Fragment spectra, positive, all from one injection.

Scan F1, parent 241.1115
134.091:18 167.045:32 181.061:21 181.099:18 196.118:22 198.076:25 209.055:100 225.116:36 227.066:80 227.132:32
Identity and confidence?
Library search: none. No confident formula. The spectrum may be mixed. Retention 527 s. CE 30.

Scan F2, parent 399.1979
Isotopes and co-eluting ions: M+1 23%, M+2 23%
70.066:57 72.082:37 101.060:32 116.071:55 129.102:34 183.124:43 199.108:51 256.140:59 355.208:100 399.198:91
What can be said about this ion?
Tentative composition C16H27N6O6+. This ion alone may not settle the call. Retention 529 s. CE 30.
Peaks:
399.198 = precursor
355.208 = C15H27N6O4+ loss of CO2
256.140 = C10H18N5O3+ loss of C6H9NO3
199.108 = C9H15N2O3+
183.124 = C8H15N4O+
129.102 = C6H13N2O+
116.071 = C5H10NO2+
101.060 = C5H9O2+
72.082 = C4H10N+
70.066 = C4H8N+

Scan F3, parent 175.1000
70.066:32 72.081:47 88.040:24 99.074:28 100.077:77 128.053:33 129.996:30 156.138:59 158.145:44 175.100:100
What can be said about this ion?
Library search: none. No confident formula. Small ions: 72.081 C4H10N+, 70.066 C4H8N+. Retention 530 s. CE 30.

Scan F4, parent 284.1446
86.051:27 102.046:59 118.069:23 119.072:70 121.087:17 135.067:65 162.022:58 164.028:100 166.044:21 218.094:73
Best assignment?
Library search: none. No confident formula. Retention 532 s. CE 30.

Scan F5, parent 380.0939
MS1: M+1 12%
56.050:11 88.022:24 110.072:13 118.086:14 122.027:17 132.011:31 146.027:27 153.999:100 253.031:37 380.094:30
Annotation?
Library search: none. Tentative formulas, best first: C13H22N3O6S2+ (94% of fragment height). Small ions: 118.086 C5H12NO2+, 56.050 C3H6N+. Retention 533 s. CE 30.

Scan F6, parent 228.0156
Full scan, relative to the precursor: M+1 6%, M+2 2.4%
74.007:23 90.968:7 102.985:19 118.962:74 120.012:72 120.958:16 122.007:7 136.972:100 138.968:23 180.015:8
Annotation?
C6H12NO4S2+; most likely C6H11NO4S2 as [M+H]+. No structure assigned. Likely class: Carboxylic acids and derivatives. The selected precursor is its M+2 isotope peak. Retention 535 s. CE 30.

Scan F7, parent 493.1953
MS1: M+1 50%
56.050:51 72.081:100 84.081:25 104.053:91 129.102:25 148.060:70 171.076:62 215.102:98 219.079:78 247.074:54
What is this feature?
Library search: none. No confident formula. Small ions: 171.076 C7H11N2O3+, 84.081 C5H10N+, 72.081 C4H10N+, 56.050 C3H6N+. Retention 536 s. CE 30.

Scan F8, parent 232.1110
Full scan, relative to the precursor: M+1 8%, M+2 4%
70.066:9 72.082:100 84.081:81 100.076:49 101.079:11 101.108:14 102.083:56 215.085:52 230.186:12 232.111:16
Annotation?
C9H18N3O2S+; most likely C9H17N3O2S as [M+H]+. No structure assigned. Retention 537 s. CE 30.
Peaks:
232.111 = precursor
215.085 = C9H15N2O2S+ loss of NH3
101.108 = C5H13N2+ loss of C4H5NO2S
100.076 = C5H10NO+ loss of C4H8N2OS
84.081 = C5H10N+ loss of C4H8N2O2S
72.082 = C4H10N+ loss of C5H8N2O2S
70.066 = C4H8N+ loss of C5H10N2O2S

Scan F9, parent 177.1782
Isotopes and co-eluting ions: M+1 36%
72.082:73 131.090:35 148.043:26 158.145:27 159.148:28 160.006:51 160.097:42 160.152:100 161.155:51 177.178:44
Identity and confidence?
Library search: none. No confident formula. Neutral losses: NH3 to 160.152. Retention 538 s. CE 30.

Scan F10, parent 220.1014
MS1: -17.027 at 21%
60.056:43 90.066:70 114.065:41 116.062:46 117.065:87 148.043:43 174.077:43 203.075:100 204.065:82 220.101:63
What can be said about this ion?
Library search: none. No confident formula. Neutral losses: NH3 to 203.075. Retention 539 s. CE 30.

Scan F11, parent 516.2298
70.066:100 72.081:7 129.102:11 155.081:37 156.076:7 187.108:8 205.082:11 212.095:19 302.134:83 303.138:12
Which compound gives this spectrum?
Tentative composition C21H34N5O10+. The call may need more than this one scan. Retention 539 s. CE 30.
Peaks:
302.134 = C12H20N3O6+
212.095 = C13H12N2O+•
205.082 = C7H13N2O5+
187.108 = C8H15N2O3+
156.076 = C6H10N3O2+
155.081 = C7H11N2O2+
129.102 = C6H13N2O+
72.081 = C4H10N+
70.066 = C4H8N+

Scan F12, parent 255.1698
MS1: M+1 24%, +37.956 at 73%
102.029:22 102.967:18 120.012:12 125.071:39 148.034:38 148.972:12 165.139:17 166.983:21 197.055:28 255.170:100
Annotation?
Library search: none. No confident formula. Small ions: 165.139 C10H17N2+. Retention 539 s. CE 30.

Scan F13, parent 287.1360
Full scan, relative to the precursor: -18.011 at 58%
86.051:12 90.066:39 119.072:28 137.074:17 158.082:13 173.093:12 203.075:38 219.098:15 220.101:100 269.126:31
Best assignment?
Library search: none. No confident formula. Neutral losses: H2O to 269.126. Small ions: 158.082 C7H12NO3+. Retention 540 s. CE 30.

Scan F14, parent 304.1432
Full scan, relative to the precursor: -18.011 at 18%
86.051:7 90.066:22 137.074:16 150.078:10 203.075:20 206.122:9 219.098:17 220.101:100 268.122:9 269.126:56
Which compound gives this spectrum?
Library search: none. No confident formula. Retention 540 s. CE 30.

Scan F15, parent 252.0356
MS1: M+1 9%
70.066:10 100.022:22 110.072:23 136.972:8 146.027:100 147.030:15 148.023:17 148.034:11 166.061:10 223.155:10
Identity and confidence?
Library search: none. Tentative formulas, best first: C8H14NO4S2+ (65% of fragment height). Retention 542 s. CE 30.

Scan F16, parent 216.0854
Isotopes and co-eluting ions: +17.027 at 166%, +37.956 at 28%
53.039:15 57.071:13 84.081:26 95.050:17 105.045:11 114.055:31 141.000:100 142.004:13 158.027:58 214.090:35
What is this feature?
Tentative composition C9H14NO5+. The call may need more than this one scan. Much of the strong signal is not assigned to this ion. Retention 543 s. CE 30.

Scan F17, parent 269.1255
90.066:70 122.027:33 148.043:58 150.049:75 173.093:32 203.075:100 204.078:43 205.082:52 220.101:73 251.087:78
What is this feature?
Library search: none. No confident formula. Small ions: 173.093 C7H13N2O3+. Retention 545 s. CE 30.

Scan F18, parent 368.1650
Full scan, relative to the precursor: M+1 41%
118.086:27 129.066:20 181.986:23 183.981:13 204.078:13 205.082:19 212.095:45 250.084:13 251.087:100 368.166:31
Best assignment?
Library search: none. No confident formula. Small ions: 129.066 C5H9N2O2+, 118.086 C5H12NO2+. Retention 547 s. CE 30.

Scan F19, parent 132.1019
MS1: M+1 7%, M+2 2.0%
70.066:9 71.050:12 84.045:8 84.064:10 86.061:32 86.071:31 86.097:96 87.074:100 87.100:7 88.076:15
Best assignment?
Composition C6H14NO2+; not identified further. Retention 549 s. CE 30.
Candidates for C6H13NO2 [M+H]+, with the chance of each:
Leucine, CC(C)CC(N)C(=O)O, p=8%
Isoleucine, CCC(C)C(N)C(=O)O, p=6%
2-(propylamino)propanoic acid, CCCNC(C)C(=O)O, p=4%
none of these, p=82%
Peaks:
86.097 = C5H12N+ loss of CH2O2
86.061 = C4H8NO+ loss of C2H6O
84.045 = C4H6NO+ loss of C2H8O
71.050 = C4H7O+ loss of C2H7NO
70.066 = C4H8N+ loss of C2H6O2

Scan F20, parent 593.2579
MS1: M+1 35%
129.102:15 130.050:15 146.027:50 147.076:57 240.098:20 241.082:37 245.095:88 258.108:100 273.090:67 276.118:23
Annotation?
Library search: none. No confident formula. Small ions: 147.076 C5H11N2O3+, 130.050 C5H8NO3+. Retention 551 s. CE 30.

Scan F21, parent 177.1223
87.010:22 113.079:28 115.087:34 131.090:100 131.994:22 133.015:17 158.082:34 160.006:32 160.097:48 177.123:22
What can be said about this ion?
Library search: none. No confident formula. Neutral losses: NH3 to 160.097. Small ions: 160.097 C7H14NO3+, 115.087 C5H11N2O+. The spectrum may be mixed. Retention 551 s. CE 30.

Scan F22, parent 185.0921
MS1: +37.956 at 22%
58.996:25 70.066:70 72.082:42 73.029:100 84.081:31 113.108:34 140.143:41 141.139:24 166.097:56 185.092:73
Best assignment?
C8H13N2O3+; most likely C8H12N2O3 as [M+H]+. No structure assigned. Retention 554 s. CE 30.
Peaks:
185.092 = precursor
113.108 = C6H13N2+ loss of C2O3
84.081 = C5H10N+ loss of C3H3NO3
73.029 = C3H5O2+ loss of C5H8N2O
72.082 = C4H10N+ loss of C4H3NO3
70.066 = C4H8N+ loss of C4H5NO3

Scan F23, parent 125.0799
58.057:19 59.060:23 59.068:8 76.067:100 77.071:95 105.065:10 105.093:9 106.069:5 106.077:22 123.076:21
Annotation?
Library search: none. No confident formula. Small ions: 77.071 C2H9N2O+, 59.060 C2H7N2+. The spectrum may be mixed. Retention 557 s. CE 30.

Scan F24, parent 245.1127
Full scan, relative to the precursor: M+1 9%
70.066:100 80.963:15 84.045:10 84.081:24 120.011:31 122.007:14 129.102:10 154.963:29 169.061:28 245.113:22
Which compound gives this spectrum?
Tentative composition C10H17N2O5+. Retention 560 s. CE 30.
Peaks:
245.113 = precursor
169.061 = C7H9N2O3+ loss of C3H8O2
129.102 = C6H13N2O+ loss of C4H4O4
84.081 = C5H10N+ loss of C5H7NO5
84.045 = C4H6NO+ loss of C6H11NO4
70.066 = C4H8N+ loss of C6H9NO5

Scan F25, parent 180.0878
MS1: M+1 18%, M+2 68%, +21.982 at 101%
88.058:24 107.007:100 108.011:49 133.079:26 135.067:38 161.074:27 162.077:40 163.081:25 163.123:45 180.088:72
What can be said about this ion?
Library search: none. No confident formula. Neutral losses: H2O to 162.077, CH3NO to 135.067. Retention 562 s. CE 30.

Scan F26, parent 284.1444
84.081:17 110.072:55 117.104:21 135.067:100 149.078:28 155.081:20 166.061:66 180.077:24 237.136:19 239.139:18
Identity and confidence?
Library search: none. No confident formula. Small ions: 84.081 C5H10N+. The spectrum may be mixed. Retention 563 s. CE 30.

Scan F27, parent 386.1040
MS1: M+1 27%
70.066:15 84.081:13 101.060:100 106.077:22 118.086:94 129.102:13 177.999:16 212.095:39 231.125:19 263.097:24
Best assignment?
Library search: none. No confident formula. Small ions: 118.086 C5H12NO2+, 101.060 C5H9O2+, 84.081 C5H10N+, 70.066 C4H8N+. Retention 563 s. CE 30.

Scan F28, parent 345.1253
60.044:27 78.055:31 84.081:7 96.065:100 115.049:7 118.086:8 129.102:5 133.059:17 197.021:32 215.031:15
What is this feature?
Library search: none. No confident formula. Small ions: 118.086 C5H12NO2+, 84.081 C5H10N+, 78.055 C2H8NO2+, 60.044 C2H6NO+. Retention 574 s. CE 30.

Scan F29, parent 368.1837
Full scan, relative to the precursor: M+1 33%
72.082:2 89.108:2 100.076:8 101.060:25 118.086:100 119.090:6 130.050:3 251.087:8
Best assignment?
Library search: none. Tentative formulas, best first: C22H26NO4+ (68% of fragment height). Small ions: 118.086 C5H12NO2+, 101.060 C5H9O2+, 100.076 C5H10NO+. Retention 575 s. CE 30.

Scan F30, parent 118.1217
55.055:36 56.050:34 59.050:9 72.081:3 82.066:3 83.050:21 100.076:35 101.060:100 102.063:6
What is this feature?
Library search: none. No confident formula. Small ions: 59.050 C3H7O+. The spectrum may be mixed. Retention 576 s. CE 30.

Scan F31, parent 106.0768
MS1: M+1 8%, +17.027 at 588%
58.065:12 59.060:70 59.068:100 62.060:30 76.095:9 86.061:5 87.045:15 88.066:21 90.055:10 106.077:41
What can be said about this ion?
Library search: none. No confident formula. Neutral losses: H2O to 88.066. Retention 578 s. CE 30.

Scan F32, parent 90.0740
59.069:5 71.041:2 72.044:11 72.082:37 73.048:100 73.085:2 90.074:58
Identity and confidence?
Likely siloxane background ion. The spectrum may be mixed. Retention 579 s. CE 30.

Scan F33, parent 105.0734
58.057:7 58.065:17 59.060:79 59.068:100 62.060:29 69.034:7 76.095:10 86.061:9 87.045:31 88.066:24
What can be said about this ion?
Tentative composition C4H10NO2+. The selected precursor is its M+1 isotope peak. The spectrum may be mixed. Retention 580 s. CE 30.

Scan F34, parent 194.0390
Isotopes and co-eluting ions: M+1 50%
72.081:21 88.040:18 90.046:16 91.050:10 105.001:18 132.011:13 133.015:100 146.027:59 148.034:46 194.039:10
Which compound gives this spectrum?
Composition C6H10NO4S+; not identified further. The selected precursor is its M+2 isotope peak. Retention 581 s. CE 30.

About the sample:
Organism or sample type: Mus musculus gut microbiota
MS platform: Thermo Q Exactive Orbitrap
Time: 24 h
Method: HILIC positive mode
Treatment: 13C-inulin
Dose: 4 g/L
Material: culture medium of fecal microbiota
This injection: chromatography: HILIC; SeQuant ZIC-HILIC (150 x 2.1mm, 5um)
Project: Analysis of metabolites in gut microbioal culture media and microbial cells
